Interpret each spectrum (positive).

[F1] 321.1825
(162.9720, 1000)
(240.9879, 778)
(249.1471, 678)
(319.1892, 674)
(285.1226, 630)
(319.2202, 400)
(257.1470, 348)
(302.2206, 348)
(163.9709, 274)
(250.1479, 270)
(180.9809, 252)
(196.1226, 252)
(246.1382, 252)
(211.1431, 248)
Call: Ion formula probably C20H26NaO2+. Another ion of the same compound would help confirm this. RT = 244 s

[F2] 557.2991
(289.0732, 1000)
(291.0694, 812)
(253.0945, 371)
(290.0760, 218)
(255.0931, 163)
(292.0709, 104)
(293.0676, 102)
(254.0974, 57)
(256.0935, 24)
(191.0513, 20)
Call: Ion formula probably C25H49O11S+. Likely class: Glycerolipids. A better scan would help confirm this. Estimated probability 0.89. RT = 286 s.
Peaks: 253.0945 = C9H17O8+

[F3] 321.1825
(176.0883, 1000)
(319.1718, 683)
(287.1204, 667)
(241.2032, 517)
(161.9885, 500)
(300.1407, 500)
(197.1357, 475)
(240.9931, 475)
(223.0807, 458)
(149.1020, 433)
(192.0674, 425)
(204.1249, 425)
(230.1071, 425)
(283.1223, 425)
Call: Ion formula probably C20H26NaO2+. Another ion of the same compound would help confirm this. Much of the strong signal is not assigned to this ion. RT = 294 s

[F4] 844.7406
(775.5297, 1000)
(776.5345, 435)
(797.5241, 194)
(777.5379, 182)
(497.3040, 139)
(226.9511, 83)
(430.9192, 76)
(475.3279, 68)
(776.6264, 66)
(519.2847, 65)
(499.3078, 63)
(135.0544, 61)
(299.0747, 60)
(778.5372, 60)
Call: Ion formula probably C53H98NO6+. Much of the strong signal is not assigned to this ion. RT = 731 s

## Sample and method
Sample origin: Cyanobacteria
MS platform: maXis
Preparation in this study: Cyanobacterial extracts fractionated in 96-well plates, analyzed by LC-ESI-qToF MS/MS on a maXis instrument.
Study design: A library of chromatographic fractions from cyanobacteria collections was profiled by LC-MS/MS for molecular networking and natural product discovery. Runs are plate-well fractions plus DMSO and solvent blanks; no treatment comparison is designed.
Method: LC-ESI-qToF MS/MS, maXis
Study: Cyanobacteria
